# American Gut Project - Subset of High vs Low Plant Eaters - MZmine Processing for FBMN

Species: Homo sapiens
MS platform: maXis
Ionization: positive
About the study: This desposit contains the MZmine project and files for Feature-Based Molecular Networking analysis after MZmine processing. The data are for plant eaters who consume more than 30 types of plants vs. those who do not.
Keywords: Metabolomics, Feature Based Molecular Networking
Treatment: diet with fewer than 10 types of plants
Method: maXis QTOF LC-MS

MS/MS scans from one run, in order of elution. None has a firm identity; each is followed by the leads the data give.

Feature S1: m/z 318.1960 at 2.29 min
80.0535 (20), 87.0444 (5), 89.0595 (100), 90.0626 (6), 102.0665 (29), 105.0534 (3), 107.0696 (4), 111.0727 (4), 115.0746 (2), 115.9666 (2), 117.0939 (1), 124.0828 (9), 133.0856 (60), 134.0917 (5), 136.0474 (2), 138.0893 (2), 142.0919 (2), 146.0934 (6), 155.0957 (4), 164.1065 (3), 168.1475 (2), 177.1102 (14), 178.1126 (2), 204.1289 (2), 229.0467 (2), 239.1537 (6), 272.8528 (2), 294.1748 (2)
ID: By mass alone: 89.0595 C4H9O2+, 87.0444 C4H7O2+. Formula: undetermined. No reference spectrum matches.

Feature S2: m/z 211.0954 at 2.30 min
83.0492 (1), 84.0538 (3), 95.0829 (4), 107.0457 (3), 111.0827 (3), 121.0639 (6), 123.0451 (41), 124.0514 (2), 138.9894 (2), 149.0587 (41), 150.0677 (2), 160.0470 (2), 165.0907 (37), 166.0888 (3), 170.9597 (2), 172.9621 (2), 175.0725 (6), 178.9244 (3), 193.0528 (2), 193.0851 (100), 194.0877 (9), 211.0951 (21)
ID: Precursor loses H2O to 193.0851, CH2O2 to 165.0907. By mass alone: 165.0907 C10H13O2+. Formula: undetermined. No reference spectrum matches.

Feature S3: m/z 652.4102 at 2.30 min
87.0439 (13, C4H7O2+), 89.0593 (58, C4H9O2+), 97.0284 (3), 103.0395 (9, C4H7O3+), 107.0704 (9, C4H11O3+), 133.0856 (100, C6H13O3+), 147.0663 (3), 175.0978 (7), 177.1115 (47, C8H17O4+), 178.1143 (4), 219.1253 (4), 221.1371 (18, C10H21O5+), 265.1624 (13, C12H25O6+), 283.1784 (5), 309.1832 (14, C21H25O2+), 311.2088 (6), 327.1960 (9), 331.1707 (3), 353.2167 (6, C16H33O8+), 371.2314 (6), 397.2411 (6), 415.2539 (7, C18H39O10+), 547.3334 (4), 591.3602 (5), 635.3851 (92, C28H59O15+ loss of NH3), 636.3879 (24), 637.3883 (6), 652.4109 (86, precursor)
ID: Likely HO-PEG14-OH, OCCOCCOCCOCCOCCOCCOCCOCCOCCOCCOCCOCCOCCOCCO (C28H58O15, [M+NH4]+). Likely class: Organooxygen compounds. Estimated probability 0.84.
Structure candidates for C28H58O15 [M+NH4]+, most likely first: HO-PEG14-OH, OCCOCCOCCOCCOCCOCCOCCOCCOCCOCCOCCOCCOCCOCCO, p=84%; other, p=16%

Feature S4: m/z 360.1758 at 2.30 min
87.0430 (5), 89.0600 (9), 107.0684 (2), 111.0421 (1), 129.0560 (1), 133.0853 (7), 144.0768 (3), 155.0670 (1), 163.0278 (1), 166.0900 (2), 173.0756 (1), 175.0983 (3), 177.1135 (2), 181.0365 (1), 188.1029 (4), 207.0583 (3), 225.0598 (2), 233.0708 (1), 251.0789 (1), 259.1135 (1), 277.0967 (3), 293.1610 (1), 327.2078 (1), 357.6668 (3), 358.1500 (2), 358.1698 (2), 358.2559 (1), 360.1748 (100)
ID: By mass alone: 133.0853 C6H13O3+, 89.0600 C4H9O2+, 87.0430 C4H7O2+. Formula candidates: C15H26N3O7+ 0.12. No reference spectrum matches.

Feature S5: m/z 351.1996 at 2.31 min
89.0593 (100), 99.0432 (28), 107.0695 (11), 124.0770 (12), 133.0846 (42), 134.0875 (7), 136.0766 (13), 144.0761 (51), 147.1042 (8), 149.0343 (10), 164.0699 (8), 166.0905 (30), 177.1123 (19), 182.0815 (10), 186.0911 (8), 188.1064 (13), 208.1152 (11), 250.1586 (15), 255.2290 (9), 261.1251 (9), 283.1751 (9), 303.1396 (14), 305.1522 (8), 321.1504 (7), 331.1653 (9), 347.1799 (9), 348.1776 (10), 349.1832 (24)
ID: Ion formula probably C16H31O8+. This scan alone may not settle the call.

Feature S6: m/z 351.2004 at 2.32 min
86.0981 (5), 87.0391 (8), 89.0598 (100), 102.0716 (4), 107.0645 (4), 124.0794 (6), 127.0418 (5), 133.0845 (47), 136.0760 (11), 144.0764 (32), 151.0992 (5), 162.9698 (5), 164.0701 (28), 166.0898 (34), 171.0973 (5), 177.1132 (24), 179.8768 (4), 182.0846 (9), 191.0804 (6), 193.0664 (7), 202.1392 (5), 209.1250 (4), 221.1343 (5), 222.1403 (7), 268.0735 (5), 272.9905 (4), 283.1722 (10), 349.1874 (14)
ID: Ion formula probably C16H31O8+. This scan alone may not settle the call.

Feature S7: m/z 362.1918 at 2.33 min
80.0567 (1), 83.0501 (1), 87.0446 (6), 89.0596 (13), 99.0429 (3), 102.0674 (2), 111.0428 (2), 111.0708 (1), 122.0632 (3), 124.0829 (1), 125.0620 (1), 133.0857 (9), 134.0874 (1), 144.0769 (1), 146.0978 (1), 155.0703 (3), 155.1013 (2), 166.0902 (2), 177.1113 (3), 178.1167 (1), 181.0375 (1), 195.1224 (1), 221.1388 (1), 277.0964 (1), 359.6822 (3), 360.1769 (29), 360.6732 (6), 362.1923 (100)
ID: By mass alone: 155.0703 C8H11O3+, 133.0857 C6H13O3+, 89.0596 C4H9O2+. Formula: undetermined. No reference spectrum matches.

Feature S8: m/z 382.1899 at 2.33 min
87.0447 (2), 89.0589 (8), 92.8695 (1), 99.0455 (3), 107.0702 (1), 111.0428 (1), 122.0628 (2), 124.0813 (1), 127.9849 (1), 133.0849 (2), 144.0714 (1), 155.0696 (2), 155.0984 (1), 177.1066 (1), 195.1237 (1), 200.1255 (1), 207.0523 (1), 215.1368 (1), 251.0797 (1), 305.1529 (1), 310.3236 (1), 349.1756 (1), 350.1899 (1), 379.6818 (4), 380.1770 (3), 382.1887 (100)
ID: By mass alone: 155.0696 C8H11O3+, 107.0702 C4H11O3+, 89.0589 C4H9O2+. Formula: undetermined. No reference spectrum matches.

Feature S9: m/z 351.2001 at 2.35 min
87.0446 (5, C4H7O2+), 89.0594 (100, C4H9O2+), 90.0638 (3), 107.0700 (5, C4H11O3+), 111.0433 (2), 124.0785 (2), 133.0857 (53, C6H13O3+), 134.0876 (4), 136.0764 (4), 144.0768 (28), 145.0785 (3), 164.0709 (7), 166.0910 (17), 173.0781 (2), 175.0959 (3), 177.1125 (24), 178.1132 (5), 182.0789 (5), 188.1028 (8), 221.1396 (10), 239.1480 (3), 243.1499 (3), 263.1021 (2), 283.1759 (7), 290.1204 (2), 326.1469 (2), 327.1960 (2), 331.1728 (2)
ID: Ion formula probably C16H31O8+. This scan alone may not settle the call. Estimated probability 0.78.

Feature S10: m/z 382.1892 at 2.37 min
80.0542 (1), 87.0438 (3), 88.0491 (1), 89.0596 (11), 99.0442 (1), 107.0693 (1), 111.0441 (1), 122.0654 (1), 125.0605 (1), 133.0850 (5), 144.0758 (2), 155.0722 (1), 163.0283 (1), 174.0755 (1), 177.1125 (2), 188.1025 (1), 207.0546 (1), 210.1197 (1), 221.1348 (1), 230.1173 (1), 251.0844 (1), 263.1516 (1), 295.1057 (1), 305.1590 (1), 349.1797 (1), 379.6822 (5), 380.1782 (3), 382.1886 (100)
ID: By mass alone: 144.0758 C5H10N3O2+, 111.0441 C6H7O2+, 107.0693 C4H11O3+, 99.0442 C5H7O2+, 89.0596 C4H9O2+, 87.0438 C4H7O2+. Formula: undetermined. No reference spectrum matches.

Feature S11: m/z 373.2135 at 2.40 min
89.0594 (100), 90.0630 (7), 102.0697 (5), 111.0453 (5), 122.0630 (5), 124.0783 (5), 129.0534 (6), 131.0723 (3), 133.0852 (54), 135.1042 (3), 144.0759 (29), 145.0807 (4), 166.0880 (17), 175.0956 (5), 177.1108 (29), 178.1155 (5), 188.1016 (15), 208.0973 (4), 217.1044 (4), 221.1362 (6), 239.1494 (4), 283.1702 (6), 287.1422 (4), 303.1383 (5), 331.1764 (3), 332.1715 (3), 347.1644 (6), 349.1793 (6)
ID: Likely magnesium adduct ion: MgC11H33N4O8+. Estimated probability 0.58.

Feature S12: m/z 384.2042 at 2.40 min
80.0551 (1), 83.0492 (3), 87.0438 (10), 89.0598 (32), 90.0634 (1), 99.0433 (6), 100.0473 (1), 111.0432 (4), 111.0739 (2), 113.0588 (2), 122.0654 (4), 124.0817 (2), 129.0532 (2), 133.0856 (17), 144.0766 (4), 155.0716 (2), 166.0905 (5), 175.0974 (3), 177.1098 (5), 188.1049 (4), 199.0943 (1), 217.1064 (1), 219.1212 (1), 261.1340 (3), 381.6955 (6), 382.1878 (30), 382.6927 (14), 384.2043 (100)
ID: By mass alone: 133.0856 C6H13O3+, 89.0598 C4H9O2+, 87.0438 C4H7O2+, 83.0492 C5H7O+. Formula: undetermined. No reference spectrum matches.

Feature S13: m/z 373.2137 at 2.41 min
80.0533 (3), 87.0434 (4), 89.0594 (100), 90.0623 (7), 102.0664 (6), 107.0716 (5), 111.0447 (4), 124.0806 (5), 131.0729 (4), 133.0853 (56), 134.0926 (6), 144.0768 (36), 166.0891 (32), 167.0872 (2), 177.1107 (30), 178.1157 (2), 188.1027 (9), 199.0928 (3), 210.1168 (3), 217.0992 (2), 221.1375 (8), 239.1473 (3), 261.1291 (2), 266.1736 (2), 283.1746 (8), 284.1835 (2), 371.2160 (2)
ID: Likely magnesium adduct ion: MgC11H33N4O8+. Estimated probability 0.58.

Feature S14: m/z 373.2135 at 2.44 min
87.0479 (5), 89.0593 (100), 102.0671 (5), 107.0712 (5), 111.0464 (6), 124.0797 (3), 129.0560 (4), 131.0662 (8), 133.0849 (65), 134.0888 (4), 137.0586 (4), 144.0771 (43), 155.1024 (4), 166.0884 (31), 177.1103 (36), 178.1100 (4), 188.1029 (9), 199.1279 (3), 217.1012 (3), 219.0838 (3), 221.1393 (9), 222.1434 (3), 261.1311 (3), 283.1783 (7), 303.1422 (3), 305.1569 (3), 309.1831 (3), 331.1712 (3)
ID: Likely magnesium adduct ion: MgC11H33N4O8+. Estimated probability 0.58.

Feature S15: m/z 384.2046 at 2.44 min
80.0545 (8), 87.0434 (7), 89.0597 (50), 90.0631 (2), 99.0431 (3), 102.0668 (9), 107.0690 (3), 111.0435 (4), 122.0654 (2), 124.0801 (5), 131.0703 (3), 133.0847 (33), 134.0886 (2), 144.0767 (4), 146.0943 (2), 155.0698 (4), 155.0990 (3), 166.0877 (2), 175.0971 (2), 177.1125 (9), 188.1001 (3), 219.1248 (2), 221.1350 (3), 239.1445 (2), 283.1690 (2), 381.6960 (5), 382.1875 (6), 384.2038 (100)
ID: By mass alone: 155.0698 C8H11O3+, 131.0703 C6H11O3+, 111.0435 C6H7O2+, 89.0597 C4H9O2+, 87.0434 C4H7O2+. Formula: undetermined. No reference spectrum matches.

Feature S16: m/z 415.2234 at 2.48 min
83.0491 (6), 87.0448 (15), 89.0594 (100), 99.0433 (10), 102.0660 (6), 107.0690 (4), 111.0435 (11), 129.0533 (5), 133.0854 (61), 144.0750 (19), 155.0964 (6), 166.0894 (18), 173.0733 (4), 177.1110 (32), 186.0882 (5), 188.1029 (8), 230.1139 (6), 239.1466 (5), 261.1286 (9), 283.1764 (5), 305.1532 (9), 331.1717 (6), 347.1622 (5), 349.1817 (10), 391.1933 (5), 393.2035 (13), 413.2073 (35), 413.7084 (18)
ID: By mass alone: 133.0854 C6H13O3+, 111.0435 C6H7O2+, 89.0594 C4H9O2+, 83.0491 C5H7O+. Formula: undetermined. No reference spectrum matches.

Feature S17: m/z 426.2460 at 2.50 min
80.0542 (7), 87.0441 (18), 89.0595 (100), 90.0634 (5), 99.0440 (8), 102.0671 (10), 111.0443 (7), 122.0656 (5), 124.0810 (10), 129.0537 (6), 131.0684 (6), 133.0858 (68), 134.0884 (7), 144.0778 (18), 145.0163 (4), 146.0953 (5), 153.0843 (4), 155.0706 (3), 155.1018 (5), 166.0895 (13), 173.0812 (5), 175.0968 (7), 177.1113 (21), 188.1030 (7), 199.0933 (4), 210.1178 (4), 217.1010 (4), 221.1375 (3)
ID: By mass alone: 133.0858 C6H13O3+, 111.0443 C6H7O2+, 99.0440 C5H7O2+, 89.0595 C4H9O2+, 87.0441 C4H7O2+. Formula: undetermined. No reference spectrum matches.

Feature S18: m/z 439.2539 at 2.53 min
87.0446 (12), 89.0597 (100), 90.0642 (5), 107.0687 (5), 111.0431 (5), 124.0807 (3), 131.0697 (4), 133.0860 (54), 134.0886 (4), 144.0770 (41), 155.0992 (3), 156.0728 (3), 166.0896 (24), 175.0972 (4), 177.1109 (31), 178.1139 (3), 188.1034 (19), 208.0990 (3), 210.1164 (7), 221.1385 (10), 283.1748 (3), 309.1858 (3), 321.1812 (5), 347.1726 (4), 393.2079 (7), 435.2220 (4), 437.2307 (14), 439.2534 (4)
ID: By mass alone: 133.0860 C6H13O3+, 89.0597 C4H9O2+. Formula: undetermined. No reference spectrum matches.

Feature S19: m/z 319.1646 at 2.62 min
106.0647 (5, C7H8N+), 122.0697 (6), 132.0801 (5, C9H10N+), 134.0596 (23, C8H8NO+), 135.0679 (11, C8H9NO+•), 136.0757 (18, C8H10NO+), 138.0893 (9), 148.0746 (100, C9H10NO+), 149.0795 (13), 166.0842 (78), 176.0687 (16), 177.0823 (5), 178.0873 (7), 194.0798 (63, C10H12NO3+), 195.0823 (11), 216.1028 (5), 230.1181 (7), 256.0984 (9), 258.1078 (8), 273.1578 (17, C16H21N2O2+ loss of CH2O2), 275.1546 (5), 284.0937 (6), 291.1693 (11, C16H23N2O3+ loss of CO), 301.1519 (28), 302.1015 (14), 302.1618 (6), 304.1220 (11), 319.1648 (8, precursor)
ID: Ion C17H23N2O4+, likely [M+H]+ of C17H22N2O4; structure open. This scan alone may not settle the call. Estimated probability 0.70.
